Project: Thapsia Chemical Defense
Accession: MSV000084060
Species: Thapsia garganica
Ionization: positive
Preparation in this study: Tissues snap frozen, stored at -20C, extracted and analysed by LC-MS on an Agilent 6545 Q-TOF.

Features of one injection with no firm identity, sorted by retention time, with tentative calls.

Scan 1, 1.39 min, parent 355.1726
dominant: [81.070 [C6H9+],43.054 [C3H7+],169.073,123.090,163.040,105.066,122.057,69.070 [C5H9+],115.038 [C5H7O3+],94.061]
major: [147.986,98.973,226.083,248.082,57.033 [C3H5O+],207.013,78.045,105.031 [C5H6NaO+],95.086 [C7H11+],124.953,56.025]
minor: [159.078 [C9H12NaO+]]
Assignment: Likely formula C16H28O7 ([M+Na]+, ion C16H28NaO7+). This scan alone may not settle the call. Confidence 0.90.

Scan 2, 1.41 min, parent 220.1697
dominant: [118.065 [C8H8N+]]
major: [146.096 [C10H12N+ loss of C4H10O],132.081 [C9H10N+ loss of C5H12O],45.033 [C2H5O+]]
minor: [162.091 [C10H12NO+ loss of C4H10],130.065,160.111 [C11H14N+ loss of C3H8O],91.054 [C7H7+],117.057,176.106 [C11H14NO+ loss of C3H8],131.072,176.143 [C12H18N+ loss of C2H4O],144.081]
trace: [118.118,145.088,106.065,190.122]
Assignment: Likely formula C14H21NO ([M+H]+, ion C14H22NO+). Confidence 0.75.

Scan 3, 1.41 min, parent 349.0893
dominant: [185.042 [C6H10NaO5+]]
major: [349.088 [C15H18NaO8+ precursor],187.036 [C9H8NaO3+]]
minor: [107.085 [C8H11+],61.029 [C2H5O2+],135.115,331.156,251.096,85.029 [C4H5O2+],127.039 [C6H7O3+],43.016,69.034 [C4H5O+],145.101 [C11H13+],207.064,55.018 [C3H3O+],171.113,210.094,186.031,173.096 [C12H13O+],201.005,109.028 [C6H5O2+],109.064 [C7H9O+]]
Assignment: Tentatively O=C(O)C=Cc1ccccc1OC1OC(CO)C(O)C(O)C1O or a related isomer (C15H18O8, [M+Na]+). Confidence 0.70.
Possible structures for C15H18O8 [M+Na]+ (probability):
  O=C(O)C(=Cc1ccccc1)OC1OC(CO)C(O)C(O)C1O: 7%
  O=C(O)C=Cc1ccccc1OC1OC(CO)C(O)C(O)C1O: 3%
  none of these: 90%

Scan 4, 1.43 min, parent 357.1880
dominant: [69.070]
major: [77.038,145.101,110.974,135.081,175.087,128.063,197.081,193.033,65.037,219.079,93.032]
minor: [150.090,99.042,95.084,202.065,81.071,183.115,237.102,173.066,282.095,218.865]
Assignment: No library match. No confident formula. Small ions: 145.101 C11H13+, 135.081 C9H11O+, 81.071 C6H9+, 77.038 C6H5+, 69.070 C5H9+.

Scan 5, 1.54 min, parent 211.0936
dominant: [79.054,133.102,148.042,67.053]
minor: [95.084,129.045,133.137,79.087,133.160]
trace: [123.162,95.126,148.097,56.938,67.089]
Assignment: Best ion formula, uncertain: C9H16NaO4+. This scan alone may not settle the call. Much of the strong signal is not assigned to this ion.

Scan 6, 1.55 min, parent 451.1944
dominant: [97.065 [C6H9O+],173.023,215.068 [C11H12NaO3+],43.017 [C2H3O+],95.086 [C7H11+]]
major: [110.061,172.077,94.067,87.008 [C3H3O3+],177.054 [C10H9O3+],228.091,216.076,263.083,60.044,79.052,69.069 [C5H9+],359.246,300.166,153.078,267.039,121.063 [C8H9O+],179.084]
Assignment: Best ion formula, uncertain: C21H32NaO9+. This scan alone may not settle the call. Confidence 0.63.

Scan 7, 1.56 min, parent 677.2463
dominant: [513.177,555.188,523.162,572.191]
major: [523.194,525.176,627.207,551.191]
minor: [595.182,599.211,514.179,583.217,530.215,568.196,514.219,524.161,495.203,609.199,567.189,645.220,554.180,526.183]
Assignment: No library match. Ranked ion formulas (unconfirmed): C33H41O15+ 0.31.

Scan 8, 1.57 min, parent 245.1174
dominant: [141.068,155.085 [C12H11+ loss of C3H6O3],142.078 [C11H10+•]]
major: [115.054 [C9H7+],165.070 [C13H9+ loss of C2H8O3],43.017 [C2H3O+],153.069 [C12H9+ loss of C3H8O3],128.063 [C10H8+•],93.070 [C7H9+],145.064 [C10H9O+],173.095 [C12H13O+ loss of C3H4O2],211.075 [C14H11O2+ loss of CH6O],159.079,152.061 [C12H8+•],172.007,98.973]
minor: [156.088,130.076,129.069 [C10H9+],55.053 [C4H7+],55.017 [C3H3O+],104.055]
Assignment: Likely formula C15H16O3 ([M+H]+, ion C15H17O3+). Confidence 0.84.

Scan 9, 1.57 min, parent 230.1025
dominant: [77.038 [C6H5+],47.049 [C2H7O+]]
major: [67.054 [C5H7+],94.065 [C6H8N+],56.964,122.061 [C7H8NO+]]
minor: [75.043 [C3H7O2+],43.053 [C3H7+],79.054 [C6H7+],95.048 [C6H7O+],66.033 [C4H4N+],154.085 [C8H12NO2+ loss of C2H4O3],168.087,68.057,82.072,150.054 [C8H8NO2+ loss of C2H8O3],154.073,80.049 [C5H6N+]]
trace: [77.001,47.077,41.038 [C3H5+],53.037]
Assignment: Likely formula C10H15NO5 ([M+H]+, ion C10H16NO5+). Confidence 0.77.

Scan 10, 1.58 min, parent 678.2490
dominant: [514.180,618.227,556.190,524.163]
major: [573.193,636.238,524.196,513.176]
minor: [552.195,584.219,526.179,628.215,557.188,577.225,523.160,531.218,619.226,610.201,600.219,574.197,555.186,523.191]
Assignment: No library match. No confident formula. Precursor loses C2H2O to 636.238, C2H4O2 to 618.227.

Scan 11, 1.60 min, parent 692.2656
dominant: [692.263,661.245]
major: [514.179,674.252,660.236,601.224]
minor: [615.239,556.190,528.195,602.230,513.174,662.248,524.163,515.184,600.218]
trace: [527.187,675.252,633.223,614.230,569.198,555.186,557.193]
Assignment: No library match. Ranked ion formulas (unconfirmed): C32H42N3O14+ 0.21. Precursor loses H2O to 674.252, CH4O to 660.236.

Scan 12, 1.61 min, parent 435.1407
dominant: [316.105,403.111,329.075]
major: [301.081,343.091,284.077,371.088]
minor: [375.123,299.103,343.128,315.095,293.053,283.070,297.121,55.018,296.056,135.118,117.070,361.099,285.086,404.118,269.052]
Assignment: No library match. No confident formula. Small ions: 117.070 C9H9+, 55.018 C3H3O+.

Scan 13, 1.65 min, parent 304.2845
dominant: [256.263 [C16H34NO+ loss of CH4O2],304.284 [C17H38NO3+ precursor]]
major: [122.081 [C4H12NO3+],74.059 [C3H8NO+],57.069 [C4H9+],58.065 [C3H8N+]]
minor: [56.049 [C3H6N+],88.075 [C4H10NO+],71.085 [C5H11+],118.085 [C5H12NO2+],43.053 [C3H7+],85.100 [C6H13+],257.267,286.274 [C17H36NO2+ loss of H2O]]
trace: [86.059 [C4H8NO+],104.069,60.043,106.086]
Assignment: Tentatively N,N-bis(2-hydroxyethyl)tridecan-1-amine oxide, CCCCCCCCCCCCC[N+]([O-])(CCO)CCO or a related isomer (C17H37NO3, [M+H]+). Likely class: Organonitrogen compounds. Confidence 0.55.
Possible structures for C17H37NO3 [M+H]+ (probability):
  N,N-bis(2-hydroxyethyl)tridecan-1-amine oxide, CCCCCCCCCCCCC[N+]([O-])(CCO)CCO: 55%
  none of these: 45%

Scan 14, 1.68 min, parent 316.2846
dominant: [43.054 [C3H7+],88.076 [C4H10NO+],57.070 [C4H9+]]
major: [74.060 [C3H8NO+],56.049 [C3H6N+],70.065 [C4H8N+],44.049 [C2H6N+]]
minor: [41.038 [C3H5+],71.086 [C5H11+],42.033 [C2H4N+],45.033 [C2H5O+],106.086 [C4H12NO2+],60.044 [C2H6NO+]]
trace: [55.054 [C4H7+],88.123,85.101,74.103]
Assignment: Likely formula C18H37NO3 ([M+H]+, ion C18H38NO3+). Confidence 0.77.

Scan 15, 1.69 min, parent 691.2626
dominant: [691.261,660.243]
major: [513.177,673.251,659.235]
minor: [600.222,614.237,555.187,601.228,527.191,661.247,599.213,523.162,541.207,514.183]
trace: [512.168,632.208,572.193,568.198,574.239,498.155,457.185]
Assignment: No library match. Ranked ion formulas (unconfirmed): C38H40N2NaO9+ 0.53; C31H47O15S+ 0.15. Top candidate: [M+Na]+ of C38H40N2O9. Assuming C38H40N2NaO9+: assigned ions: 673.251 C38H38N2NaO8+, 659.235 C37H36N2NaO8+, 513.177 C31H26N2NaO4+, 498.155 C29H24NO7+. Precursor loses H2O to 673.251, CH4O to 659.235.
